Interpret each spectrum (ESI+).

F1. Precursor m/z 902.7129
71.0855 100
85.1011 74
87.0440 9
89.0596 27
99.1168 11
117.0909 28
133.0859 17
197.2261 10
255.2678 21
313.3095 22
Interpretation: Small ions: 133.0859 C6H13O3+, 117.0909 C6H13O2+, 99.1168 C7H15+, 89.0596 C4H9O2+, 87.0440 C4H7O2+, 85.1011 C6H13+, 71.0855 C5H11+. Formula: undetermined. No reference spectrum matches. RT = 592 s

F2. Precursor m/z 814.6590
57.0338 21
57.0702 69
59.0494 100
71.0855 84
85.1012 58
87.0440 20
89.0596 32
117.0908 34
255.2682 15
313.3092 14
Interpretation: Small ions: 117.0908 C6H13O2+, 89.0596 C4H9O2+, 87.0440 C4H7O2+, 85.1012 C6H13+, 71.0855 C5H11+, 59.0494 C3H7O+, 57.0702 C4H9+, 57.0338 C3H5O+. Formula: undetermined. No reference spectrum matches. RT = 597 s

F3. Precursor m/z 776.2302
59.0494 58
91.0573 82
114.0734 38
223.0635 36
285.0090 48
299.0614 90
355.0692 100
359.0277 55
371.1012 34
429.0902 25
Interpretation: Likely siloxane background ion. Estimated probability 0.95. RT = 599 s

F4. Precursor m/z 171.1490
72.0443 29 C3H6NO+ (loss of C6H13N)
83.0854 7 C6H11+ (loss of C3H8N2O)
84.0443 2
89.0708 56 C3H9N2O+ (loss of C6H10)
126.1024 2
130.0499 3
130.1589 6
154.1336 2
171.1489 100 C9H19N2O+ precursor
Interpretation: Likely formula C9H18N2O ([M+H]+, ion C9H19N2O+). Estimated probability 0.90. RT = 603 s.
Candidates for C9H18N2O [M+H]+, with the chance of each: 3-Cyclohexyl-1,1-dimethylurea, CN(C)C(=O)NC1CCCCC1 (0.25); something else (0.75)

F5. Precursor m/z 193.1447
89.0596 100
110.0712 55 C5H8N3+ (loss of C5H9N)
111.0916 60 C6H11N2+ (loss of C4H6N2)
112.0870 65 C5H10N3+ (loss of C5H7N)
136.0867 74 C7H10N3+ (loss of C3H7N)
151.0974 58 C7H11N4+ (loss of C3H6)
152.1179 43 C8H14N3+ (loss of C2H3N)
153.0544 77
153.1131 93 C7H13N4+ (loss of C3H4)
177.1133 50
Interpretation: Best ion formula, uncertain: C10H17N4+. The call may need more than this one scan. Estimated probability 0.67. RT = 605 s

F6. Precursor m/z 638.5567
57.0701 89 C4H9+
59.0494 87 C3H7O+
71.0855 100 C5H11+
85.1011 77 C6H13+
117.0909 34 C6H13O2+
197.2256 11 C14H29+
255.2682 19 C17H35O+
283.2630 51 C18H35O2+
311.2939 44 C20H39O2+
313.3099 21 C20H41O2+
Interpretation: Likely formula C35H72O8 ([M+NH4]+, ion C35H76NO8+). Class: Organooxygen compounds. Estimated probability 0.89. RT = 606 s.
Candidates for C35H72O8 [M+NH4]+, with the chance of each: CCCCCCCCCCCCCCOCC(C)OCC(C)OCC(C)OCC(C)OCC(C)OCC(C)OCC(C)O (in silico) (0.16); something else (0.84)

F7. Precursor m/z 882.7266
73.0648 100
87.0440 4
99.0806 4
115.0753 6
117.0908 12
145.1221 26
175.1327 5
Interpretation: Small ions: 145.1221 C8H17O2+, 117.0908 C6H13O2+, 115.0753 C6H11O2+, 73.0648 C4H9O+. Formula: undetermined. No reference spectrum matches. RT = 612 s

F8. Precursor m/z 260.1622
110.0709 38 C5H8N3+ (loss of C7H10N4)
112.0865 48 C5H10N3+ (loss of C7H8N4)
124.0868 25 C6H10N3+ (loss of C6H8N4)
136.0867 50 C7H10N3+ (loss of C5H8N4)
151.0976 37 C7H11N4+ (loss of C5H7N3)
177.1132 55
217.1219 36
218.1402 42 C11H16N5+ (loss of CH2N2)
219.1347 53 C10H15N6+ (loss of C2H3N)
260.1632 100 C12H18N7+ precursor
Interpretation: Best ion formula, uncertain: C12H18N7+. This ion alone may not settle the call. Estimated probability 0.69. RT = 623 s

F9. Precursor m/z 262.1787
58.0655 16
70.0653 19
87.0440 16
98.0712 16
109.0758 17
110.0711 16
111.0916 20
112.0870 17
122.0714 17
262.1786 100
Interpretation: Small ions: 112.0870 C5H10N3+, 111.0916 C6H11N2+, 98.0712 C4H8N3+, 87.0440 C4H7O2+, 70.0653 C4H8N+, 58.0655 C3H8N+. Formula: undetermined. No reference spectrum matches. RT = 630 s

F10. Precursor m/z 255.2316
69.0700 37 C5H9+ (loss of C11H22O2)
81.0700 48 C6H9+ (loss of C10H22O2)
89.0599 39
95.0854 51 C7H11+ (loss of C9H20O2)
109.1010 38 C8H13+ (loss of C8H18O2)
130.1589 48
133.0860 31
214.1089 100
215.1043 34
239.1487 40
Interpretation: Likely formula C16H30O2 ([M+H]+, ion C16H31O2+). Estimated probability 0.73. RT = 630 s

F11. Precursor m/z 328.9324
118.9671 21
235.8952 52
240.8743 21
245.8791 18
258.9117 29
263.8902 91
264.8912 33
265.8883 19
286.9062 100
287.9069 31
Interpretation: Likely inorganic or metal-containing ion. Estimated probability 0.80. RT = 636 s

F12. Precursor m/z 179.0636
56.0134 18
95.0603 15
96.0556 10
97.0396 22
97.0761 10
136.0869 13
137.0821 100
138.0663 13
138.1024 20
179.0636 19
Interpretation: Small ions: 95.0603 C5H7N2+. Formula: undetermined. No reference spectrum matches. RT = 657 s

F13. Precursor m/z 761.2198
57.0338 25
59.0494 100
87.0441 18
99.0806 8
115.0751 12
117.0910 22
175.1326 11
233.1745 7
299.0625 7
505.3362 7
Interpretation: Small ions: 117.0910 C6H13O2+, 115.0751 C6H11O2+, 99.0806 C6H11O+, 87.0441 C4H7O2+, 59.0494 C3H7O+, 57.0338 C3H5O+. Formula: undetermined. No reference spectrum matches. RT = 663 s

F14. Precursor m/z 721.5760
57.0338 12 C3H5O+
57.0701 9 C4H9+
59.0494 47 C3H7O+
59.0606 10
60.0810 14
89.0595 9
117.0909 17 C6H13O2+
397.2743 100 C21H42NaO3S+
398.2785 13
721.5782 92 C42H82NaO5S+ precursor
Interpretation: Best ion formula, uncertain: C42H82NaO5S+. This ion alone may not settle the call. Estimated probability 0.63. RT = 665 s

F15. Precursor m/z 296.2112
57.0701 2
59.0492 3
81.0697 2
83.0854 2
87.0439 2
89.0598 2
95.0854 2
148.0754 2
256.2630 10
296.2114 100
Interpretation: Small ions: 95.0854 C7H11+, 89.0598 C4H9O2+, 87.0439 C4H7O2+, 83.0854 C6H11+, 81.0697 C6H9+, 59.0492 C3H7O+, 57.0701 C4H9+. Formula: undetermined. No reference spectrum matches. RT = 671 s

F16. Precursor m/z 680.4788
383.1403 23 C22H24O4P+
439.2030 54 C26H32O4P+
495.2654 100 C30H40O4P+ (loss of C12H27N)
496.2694 16
551.3285 49 C34H48O4P+ (loss of C8H19N)
552.3323 9
607.3908 45 C38H56O4P+ (loss of C4H11N)
608.3937 10
663.4525 43 C42H64O4P+ (loss of NH3)
664.4559 13
Interpretation: [M+NH4]+ of C42H63O4P, probably Tris(2,4-di-tert-butylphenyl)phosphate, CC(C)(C)c1ccc(OP(=O)(Oc2ccc(C(C)(C)C)cc2C(C)(C)C)Oc2ccc(C(C)(C)C)cc2C(C)(C)C)c(C(C)(C)C)c1. Class: Organic phosphoric acids and derivatives. Estimated probability 0.86. RT = 675 s.
Candidates for C42H63O4P [M+NH4]+, with the chance of each: Tris(2,4-di-tert-butylphenyl)phosphate, CC(C)(C)c1ccc(OP(=O)(Oc2ccc(C(C)(C)C)cc2C(C)(C)C)Oc2ccc(C(C)(C)C)cc2C(C)(C)C)c(C(C)(C)C)c1 (0.86); something else (0.14)

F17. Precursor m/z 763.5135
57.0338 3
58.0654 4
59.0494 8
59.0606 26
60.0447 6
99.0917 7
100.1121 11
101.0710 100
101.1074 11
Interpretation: Small ions: 101.1074 C5H13N2+, 101.0710 C4H9N2O+, 100.1121 C6H14N+, 99.0917 C5H11N2+, 60.0447 C2H6NO+, 59.0606 C2H7N2+, 59.0494 C3H7O+. Formula: undetermined. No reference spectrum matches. RT = 675 s

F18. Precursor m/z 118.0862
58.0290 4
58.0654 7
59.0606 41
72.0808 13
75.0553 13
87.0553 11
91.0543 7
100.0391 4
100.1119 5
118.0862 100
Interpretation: Composition C5H12NO2+; not identified further. RT = 692 s

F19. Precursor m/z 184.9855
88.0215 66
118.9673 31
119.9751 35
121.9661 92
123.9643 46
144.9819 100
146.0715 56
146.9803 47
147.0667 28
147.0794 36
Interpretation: Likely inorganic or metal-containing ion. This scan alone may not settle the call. Estimated probability 0.78. RT = 708 s

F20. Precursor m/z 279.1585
57.0701 13 C4H9+
59.0495 10 C3H7O+
87.0440 7 C4H7O2+ (loss of C12H16O2)
95.0857 8 C7H11+ (loss of C9H12O4)
149.0233 100 C8H5O3+ (loss of C8H18O)
167.0337 7 C8H7O4+ (loss of C8H16)
219.0570 12
234.1465 12
239.1028 10
279.1591 7 C16H23O4+ precursor
Interpretation: Likely formula C16H22O4 ([M+H]+, ion C16H23O4+). Estimated probability 0.78. RT = 710 s.
Candidates for C16H22O4 [M+H]+, with the chance of each: Octyl hydrogen phthalate, CCCCCCCCOC(=O)c1ccccc1C(=O)O (0.20); Diisobutyl phthalate, CC(C)COC(=O)c1ccccc1C(=O)OCC(C)C (0.11); MEHP, CCCCC(CC)COC(=O)c1ccccc1C(=O)O (0.07); Dibutyl phthalate, CCCCOC(=O)c1ccccc1C(=O)OCCCC (0.06); something else (0.56)

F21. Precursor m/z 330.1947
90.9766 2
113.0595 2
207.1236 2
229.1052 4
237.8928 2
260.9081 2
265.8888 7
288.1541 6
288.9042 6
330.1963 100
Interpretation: Small ions: 113.0595 C6H9O2+. Formula: undetermined. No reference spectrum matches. RT = 711 s

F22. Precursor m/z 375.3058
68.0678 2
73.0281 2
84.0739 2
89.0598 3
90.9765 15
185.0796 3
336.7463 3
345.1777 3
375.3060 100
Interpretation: Small ions: 89.0598 C4H9O2+, 73.0281 C3H5O2+. Formula: undetermined. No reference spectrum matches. RT = 718 s

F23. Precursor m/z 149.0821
67.0292 15 C3H3N2+ (loss of C4H6N2)
105.0335 17
107.0603 8 C6H7N2+ (loss of CH2N2)
108.0560 5 C5H6N3+ (loss of C2H3N)
108.0683 8 C6H8N2+•
109.0761 12 C6H9N2+ (loss of CN2)
110.0838 14
122.0712 6 C6H8N3+ (loss of HCN)
133.0759 7
149.0821 100 C7H9N4+ precursor
Interpretation: Likely formula C7H8N4 ([M+H]+, ion C7H9N4+). Estimated probability 0.78. RT = 722 s.
Candidates for C7H8N4 [M+H]+, with the chance of each: (4,6-Dimethylpyrimidin-2-yl)cyanamide, Cc1cc(C)nc(NC#N)n1 (0.17); (2,6-dimethylpyrimidin-4-yl)cyanamide, Cc1cc(NC#N)nc(C)n1 (0.10); 5,7-dimethyl-[1,2,4]triazolo[1,5-a]pyrimidine, Cc1cc(C)n2ncnc2n1 (0.06); something else (0.67)

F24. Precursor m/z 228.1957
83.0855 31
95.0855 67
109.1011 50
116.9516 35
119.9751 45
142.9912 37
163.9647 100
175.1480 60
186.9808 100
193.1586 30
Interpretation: Composition C13H26NO2+; not identified further. Some main peaks are unassigned, so the spectrum may be mixed. RT = 722 s

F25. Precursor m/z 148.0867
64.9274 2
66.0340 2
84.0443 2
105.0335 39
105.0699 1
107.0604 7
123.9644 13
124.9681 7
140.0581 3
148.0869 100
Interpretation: Composition C8H10N3+; not identified further. This scan alone may not settle the call. RT = 726 s

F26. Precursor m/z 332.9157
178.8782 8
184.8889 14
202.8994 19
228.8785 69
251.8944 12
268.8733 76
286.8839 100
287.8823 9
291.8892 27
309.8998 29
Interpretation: Likely inorganic or metal-containing ion. Estimated probability 0.80. RT = 727 s

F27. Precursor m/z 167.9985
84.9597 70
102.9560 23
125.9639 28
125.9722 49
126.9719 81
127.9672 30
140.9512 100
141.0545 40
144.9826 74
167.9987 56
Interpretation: Likely inorganic or metal-containing ion. Estimated probability 0.80. RT = 728 s

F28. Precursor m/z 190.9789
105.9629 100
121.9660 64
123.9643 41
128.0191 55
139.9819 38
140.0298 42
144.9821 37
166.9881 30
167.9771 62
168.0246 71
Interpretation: Likely inorganic or metal-containing ion. This scan alone may not settle the call. Estimated probability 0.78. RT = 734 s

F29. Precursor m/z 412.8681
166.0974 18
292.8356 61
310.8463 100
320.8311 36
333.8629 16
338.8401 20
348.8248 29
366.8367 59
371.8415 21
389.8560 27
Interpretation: Likely inorganic or metal-containing ion. Estimated probability 0.80. RT = 735 s

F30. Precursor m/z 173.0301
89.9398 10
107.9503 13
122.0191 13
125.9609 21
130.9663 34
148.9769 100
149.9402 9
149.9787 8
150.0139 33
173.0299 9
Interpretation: Likely inorganic or metal-containing ion. Estimated probability 0.80. RT = 740 s

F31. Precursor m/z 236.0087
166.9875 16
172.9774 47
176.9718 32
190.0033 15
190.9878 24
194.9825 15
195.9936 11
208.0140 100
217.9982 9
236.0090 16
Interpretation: Precursor loses CO to 208.0140, CH3NO to 190.9878, CH2O2 to 190.0033. Formula: undetermined. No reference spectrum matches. RT = 747 s

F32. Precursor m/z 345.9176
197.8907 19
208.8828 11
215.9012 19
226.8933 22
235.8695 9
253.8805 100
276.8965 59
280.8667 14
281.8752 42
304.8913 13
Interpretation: Likely inorganic or metal-containing ion. Estimated probability 0.80. RT = 748 s

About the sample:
Source given for the study: built environment
Acquired on: Q Exactive
Surface location: floor_addIfOfficeOrLab
Extract: 50% ethanol
Material: vinyl surface swab
Setting: office building
Method: C18 positive ESI Q Exactive Plus
Title: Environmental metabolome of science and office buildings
